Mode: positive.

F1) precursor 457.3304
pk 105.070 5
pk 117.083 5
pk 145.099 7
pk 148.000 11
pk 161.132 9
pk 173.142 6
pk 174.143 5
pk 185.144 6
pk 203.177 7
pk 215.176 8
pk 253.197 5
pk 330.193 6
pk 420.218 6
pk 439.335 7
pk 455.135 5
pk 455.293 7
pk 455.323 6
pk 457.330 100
Ion formula probably C29H45O4+. A better scan would help confirm this. Elutes at 5.7 min.

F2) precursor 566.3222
pk 104.108 56 "C5H14NO+"
pk 129.059 7
pk 135.121 10
pk 146.981 36 "C2H5NaO4P+"
pk 184.073 43
pk 213.152 7
pk 241.194 10
pk 255.206 13
pk 276.122 13
pk 278.144 12
pk 487.384 10
pk 507.245 100 "C25H41NaO7P+ (C3H9N lost)"
pk 508.249 28
pk 509.216 7
pk 509.247 6
pk 532.346 8
pk 564.262 15
pk 566.319 7 "precursor"
Likely formula C28H50NO7P ([M+Na]+, ion C28H50NNaO7P+). Class: Glycerophospholipids. Elutes at 5.8 min.

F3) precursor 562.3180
pk 142.941 40 "C2NaO4S+"
pk 144.935 7
pk 145.102 9 "C11H13+"
pk 147.117 18 "C11H15+"
pk 147.967 9 "CH3NNaO4S+"
pk 148.004 100
pk 159.111 7
pk 175.107 7
pk 201.158 11
pk 255.213 8 "C16H31S+"
pk 359.231 17
pk 404.185 7 "C20H31NNaO4S+ (C9H18O2 lost)"
pk 411.367 15
pk 484.249 59
pk 485.244 15
pk 502.242 8
pk 503.246 8 "C26H40NaO6S+ (C3H9N lost)"
pk 560.263 27
Ion formula probably C29H49NNaO6S+. Elutes at 5.8 min.

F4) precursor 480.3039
pk 104.108 35 "C5H14NO+"
pk 119.086 11 "C9H11+"
pk 124.995 6
pk 155.012 7
pk 161.128 8
pk 184.073 46 "C5H15NO4P+"
pk 189.166 7
pk 199.146 12 "C15H19+"
pk 213.164 7 "C16H21+"
pk 215.177 10
pk 255.208 10 "C19H27+"
pk 308.291 20
pk 339.217 7
pk 339.284 100
pk 340.291 26
pk 365.321 16 "C20H46O3P+ (C3HNO4 lost)"
pk 383.329 19
pk 464.291 8
Ion formula probably C23H47NO7P+. Elutes at 6.0 min.

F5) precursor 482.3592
pk 104.107 57 "C5H14NO+"
pk 108.091 3
pk 125.001 17 "C2H6O4P+"
pk 131.085 3
pk 135.120 4
pk 145.103 4
pk 147.115 6
pk 163.152 4
pk 166.060 3
pk 175.150 3
pk 184.073 100 "C5H15NO4P+"
pk 185.076 5
pk 201.159 7
pk 215.181 3
pk 308.297 3
pk 339.281 4
pk 479.301 3
pk 482.355 16 "precursor"
Probably LPC O-16:0, C24H52NO6P, as [M+H]+. Elutes at 6.1 min.

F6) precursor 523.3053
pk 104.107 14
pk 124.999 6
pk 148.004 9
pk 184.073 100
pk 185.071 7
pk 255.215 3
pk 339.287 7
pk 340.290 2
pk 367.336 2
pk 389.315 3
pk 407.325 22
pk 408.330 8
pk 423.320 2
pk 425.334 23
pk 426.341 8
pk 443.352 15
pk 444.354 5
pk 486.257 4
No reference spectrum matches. No formula scored well. Neutral losses: SO3 to 443.352. Small ions: 104.107 C5H14NO+. Elutes at 6.1 min.

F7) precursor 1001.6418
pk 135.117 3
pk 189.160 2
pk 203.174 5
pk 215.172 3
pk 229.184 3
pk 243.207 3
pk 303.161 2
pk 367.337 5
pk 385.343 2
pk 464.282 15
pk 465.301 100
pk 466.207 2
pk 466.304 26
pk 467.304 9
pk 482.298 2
Ion formula probably C54H97O12S2+. Elutes at 6.1 min.
Possible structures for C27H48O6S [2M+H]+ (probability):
- CC(C)C(CCC(C)C1CCC2C3C(O)CC4CC(O)CCC4(C)C3CCC12C)OS(=O)(=O)O: 0.10
- CC(CCCC(C)C1CCC2C3C(O)CC4CC(O)CCC4(C)C3CCC12C)COS(=O)(=O)O (in silico): 0.07
- something else: 0.83

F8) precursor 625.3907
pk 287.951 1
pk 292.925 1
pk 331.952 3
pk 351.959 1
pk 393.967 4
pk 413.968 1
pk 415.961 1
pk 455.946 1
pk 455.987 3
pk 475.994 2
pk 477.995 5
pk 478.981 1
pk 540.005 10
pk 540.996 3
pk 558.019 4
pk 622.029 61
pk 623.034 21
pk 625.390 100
Ion formula probably C30H59NO10P+. What was isolated is the M+1 isotope of that ion. Elutes at 6.2 min.

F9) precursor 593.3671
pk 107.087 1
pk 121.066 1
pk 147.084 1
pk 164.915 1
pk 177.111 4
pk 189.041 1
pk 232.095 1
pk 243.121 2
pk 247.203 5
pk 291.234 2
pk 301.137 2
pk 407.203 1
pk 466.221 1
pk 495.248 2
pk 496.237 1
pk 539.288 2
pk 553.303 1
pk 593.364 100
The ion is C33H53O9+. A better scan would help confirm this. Elutes at 6.3 min.

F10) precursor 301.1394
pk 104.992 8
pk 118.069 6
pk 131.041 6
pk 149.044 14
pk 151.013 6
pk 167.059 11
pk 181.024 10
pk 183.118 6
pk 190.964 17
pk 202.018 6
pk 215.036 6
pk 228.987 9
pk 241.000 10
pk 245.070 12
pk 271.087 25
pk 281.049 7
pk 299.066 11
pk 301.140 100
Ion formula probably C16H22NaO4+. A better scan would help confirm this. Elutes at 6.4 min.

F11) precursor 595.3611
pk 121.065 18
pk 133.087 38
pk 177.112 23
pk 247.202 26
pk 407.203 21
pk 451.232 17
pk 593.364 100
Ion formula probably C33H53O9+. What was isolated is the M+2 isotope of that ion. Elutes at 6.4 min.

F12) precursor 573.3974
pk 119.046 4
pk 119.085 5 "C9H11+"
pk 121.065 38 "C8H9O+"
pk 133.086 28
pk 135.079 8 "C9H11O+"
pk 147.080 24 "C10H11O+"
pk 149.097 17
pk 163.112 7 "C11H15O+"
pk 165.093 24
pk 167.106 3
pk 177.112 9
pk 209.117 12 "C12H17O3+"
pk 247.204 100 "C17H27O+"
pk 248.208 19
pk 289.252 4
pk 291.230 60 "C19H31O2+"
pk 292.236 11
pk 447.263 3
[M+H]+ of C31H56O9; best candidate, uncertain: CCCCCCCCCc1ccc(OCCOCCOCCOCCOCCOCCOCCOCCO)cc1. Elutes at 6.5 min.
Possible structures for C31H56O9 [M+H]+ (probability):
- CCCCCCCCCc1ccc(OCCOCCOCCOCCOCCOCCOCCOCCO)cc1: 0.51
- CCCCCCC(C)(C)c1ccc(OCCOCCOCCOCCOCCOCCOCCOCCO)cc1: 0.03
- CCC(C)CCC(CC)c1ccc(OCCOCCOCCOCCOCCOCCOCCOCCO)cc1: 0.03
- something else: 0.43

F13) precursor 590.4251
pk 121.065 46 "C8H9O+"
pk 133.087 57
pk 135.079 10
pk 147.081 31 "C10H11O+"
pk 149.096 21 "C10H13O+"
pk 163.113 8
pk 165.089 42 "C10H13O2+"
pk 177.113 21
pk 191.105 9 "C12H15O2+"
pk 209.113 15
pk 247.203 100 "C17H27O+"
pk 248.207 23
pk 273.222 7 "C19H29O+"
pk 291.230 66 "C19H31O2+"
pk 292.234 11
pk 335.266 7
pk 447.263 10
pk 573.395 9 "C31H57O9+ (NH3 lost)"
[M+NH4]+ of C31H56O9; a weak lead is CCCCCCCCCc1ccc(OCCOCCOCCOCCOCCOCCOCCOCCO)cc1 or something close to it. Elutes at 6.6 min.
Possible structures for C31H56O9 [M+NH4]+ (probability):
- CCCCCCC(C)(C)c1ccc(OCCOCCOCCOCCOCCOCCOCCOCCO)cc1: 0.19
- CCCCCCCCCc1ccc(OCCOCCOCCOCCOCCOCCOCCOCCO)cc1: 0.19
- something else: 0.62

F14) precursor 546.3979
pk 121.065 48 "C8H9O+"
pk 133.086 42
pk 135.078 9
pk 147.084 36
pk 149.099 15
pk 165.090 40 "C10H13O2+"
pk 166.099 6
pk 177.115 16
pk 209.114 15
pk 247.149 6 "C19H19+"
pk 247.206 100 "C17H27O+"
pk 248.204 17
pk 291.230 71 "C19H31O2+"
pk 292.234 16
pk 403.194 6
pk 403.234 13 "C20H35O8+ (C9H21N lost)"
pk 529.373 9 "C29H53O8+ (NH3 lost)"
pk 544.267 13
[M+NH4]+ of C29H52O8; a weak lead is CCCCCCCCCc1ccc(OCCOCCOCCOCCOCCOCCOCCO)cc1 or something close to it. Elutes at 6.6 min.
Possible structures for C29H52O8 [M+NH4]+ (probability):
- CCCCCCCCCc1ccc(OCCOCCOCCOCCOCCOCCOCCO)cc1: 0.21
- CCCCCCC(C)(C)c1ccc(OCCOCCOCCOCCOCCOCCOCCO)cc1: 0.17
- something else: 0.62

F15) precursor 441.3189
pk 105.056 5 "C4H9O3+"
pk 107.087 8 "C8H11+"
pk 119.049 6 "C8H7O+"
pk 119.085 10 "C9H11+"
pk 121.065 100 "C8H9O+"
pk 121.100 6 "C9H13+"
pk 122.067 8
pk 133.088 6
pk 145.097 6
pk 147.083 20
pk 149.095 17 "C10H13O+"
pk 163.103 6
pk 165.086 15
pk 187.148 7 "C14H19+"
pk 247.202 39
pk 248.212 12
pk 291.229 10 "C19H31O2+ (C6H14O4 lost)"
pk 375.239 7
[M+H]+ of C25H44O6; a weak lead is CCCCCCCCCc1ccc(OCCOCCOCCOCCOCCO)cc1 or something close to it. A better scan would help confirm this. Elutes at 6.6 min.
Possible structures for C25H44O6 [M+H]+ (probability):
- CCCCCCCCCc1ccc(OCCOCCOCCOCCOCCO)cc1: 0.19
- CCCCCCC(C)(C)c1ccc(OCCOCCOCCOCCOCCO)cc1: 0.08
- CCC(C)CCC(CC)c1ccc(OCCOCCOCCOCCOCCO)cc1: 0.03
- something else: 0.70

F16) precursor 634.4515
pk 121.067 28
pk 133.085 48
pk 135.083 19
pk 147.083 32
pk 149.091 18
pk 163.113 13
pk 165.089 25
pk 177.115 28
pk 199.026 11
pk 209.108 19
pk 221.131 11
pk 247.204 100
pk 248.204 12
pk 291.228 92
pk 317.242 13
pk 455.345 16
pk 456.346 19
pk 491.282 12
The ion is C33H64NO10+. A better scan would help confirm this. Elutes at 6.6 min.

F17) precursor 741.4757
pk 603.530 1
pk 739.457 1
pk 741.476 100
Ion formula probably C38H70NaO12+. Another ion of the same compound would help confirm this. Elutes at 6.6 min.

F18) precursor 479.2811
pk 95.084 16 "C7H11+"
pk 109.101 15 "C8H13+"
pk 133.099 13
pk 135.119 22
pk 149.095 12 "C10H13O+"
pk 161.096 31 "C11H13O+"
pk 163.113 18
pk 163.145 10
pk 173.097 16 "C12H13O+"
pk 175.111 24 "C12H15O+"
pk 245.230 17 "C15H33S+"
pk 263.237 13 "C18H31O+"
pk 343.192 37
pk 381.312 76 "C27H41O+ (H2O4S lost)"
pk 382.315 16
pk 399.320 34
pk 477.317 100
pk 479.282 45 "precursor"
Ion formula probably C27H43O5S+. Another ion of the same compound would help confirm this. Elutes at 6.6 min.

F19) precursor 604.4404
pk 121.064 4
pk 133.087 7
pk 147.081 4 "C10H11O+"
pk 163.006 4
pk 165.091 9 "C10H13O2+"
pk 177.121 2
pk 181.011 7
pk 199.022 100 "C8H7O6+"
pk 200.025 6
pk 209.116 3
pk 217.029 8
pk 261.216 16
pk 265.159 2
pk 305.245 17 "C20H33O2+"
pk 306.248 4
pk 445.367 5 "C29H49O3+ (C3H13NO6 lost)"
pk 447.264 3
pk 587.395 3
Likely formula C32H58O9 ([M+NH4]+, ion C32H62NO9+). A better scan would help confirm this. Elutes at 6.7 min.

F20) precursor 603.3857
pk 121.065 6 "C8H9O+"
pk 133.085 6
pk 147.080 3
pk 162.998 3
pk 165.093 10
pk 181.010 11 "C6H6NaO5+"
pk 199.020 100 "C6H8NaO6+"
pk 200.008 4
pk 200.025 5
pk 217.028 7
pk 261.218 14
pk 262.220 4
pk 305.245 15
pk 306.249 3
pk 341.296 5
pk 445.371 4
pk 587.408 3
pk 603.378 6
Ion formula probably C33H56NaO8+. Elutes at 6.7 min.

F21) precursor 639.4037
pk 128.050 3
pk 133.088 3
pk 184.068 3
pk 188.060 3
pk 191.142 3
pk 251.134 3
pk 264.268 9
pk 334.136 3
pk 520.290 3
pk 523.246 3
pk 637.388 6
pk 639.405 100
Ion formula probably C33H60NaO10+. Another ion of the same compound would help confirm this. Elutes at 7.1 min.

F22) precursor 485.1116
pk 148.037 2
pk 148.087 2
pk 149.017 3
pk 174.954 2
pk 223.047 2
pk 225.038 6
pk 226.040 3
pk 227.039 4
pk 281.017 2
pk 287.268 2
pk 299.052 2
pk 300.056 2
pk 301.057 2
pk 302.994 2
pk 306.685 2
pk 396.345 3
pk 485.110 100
Ion formula probably C23H21F3N2NaO3S+. Another ion of the same compound would help confirm this. Elutes at 7.1 min.

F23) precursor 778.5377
pk 95.075 5
pk 146.980 100 "C2H5NaO4P+"
pk 164.988 6
pk 184.073 86
pk 185.079 5
pk 239.241 4
pk 573.482 16
pk 574.491 8
pk 575.503 8
pk 595.468 39
pk 596.471 21
pk 597.480 14
pk 598.469 6
pk 599.505 6
pk 719.460 29 "C39H69NaO8P+ (C3H9N lost)"
pk 720.454 8 "C38H68NNaO8P+ (C4H10 lost)"
pk 721.474 15 "C39H71NaO8P+ (C3H7N lost)"
pk 778.534 27 "precursor"
Likely formula C42H78NO8P ([M+Na]+, ion C42H78NNaO8P+). Elutes at 7.2 min.

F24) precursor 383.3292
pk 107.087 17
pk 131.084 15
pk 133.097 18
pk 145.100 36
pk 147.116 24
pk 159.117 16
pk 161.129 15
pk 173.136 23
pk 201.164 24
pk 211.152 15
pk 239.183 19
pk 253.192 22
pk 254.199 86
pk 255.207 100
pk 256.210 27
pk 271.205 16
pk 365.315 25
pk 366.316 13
Ion formula probably C27H43O+. Another ion of the same compound would help confirm this. Some main peaks are unassigned, so the spectrum may be mixed. Elutes at 7.4 min.

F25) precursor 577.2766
pk 171.064 1
pk 203.069 4
pk 245.082 2 "C14H13O4+"
pk 246.069 1
pk 264.267 2
pk 317.134 2
pk 355.189 6
pk 373.191 7
pk 374.197 2
pk 375.207 2 "C29H27+"
pk 447.141 7 "C24H24NaO7+ (C8H18O lost)"
pk 448.139 2
pk 465.160 2
pk 521.137 3
pk 521.213 14 "C28H34NaO8+ (C4H8 lost)"
pk 522.217 6
pk 523.228 1
pk 577.276 100 "precursor"
Likely formula C32H42O8 ([M+Na]+, ion C32H42NaO8+). Elutes at 7.7 min.

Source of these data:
Source given for the study: animalia
Mass spectrometer: maXis
Preparation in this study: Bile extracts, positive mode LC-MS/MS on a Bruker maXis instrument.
Material: bile
Method: positive mode LC-MS/MS, maXis
Project: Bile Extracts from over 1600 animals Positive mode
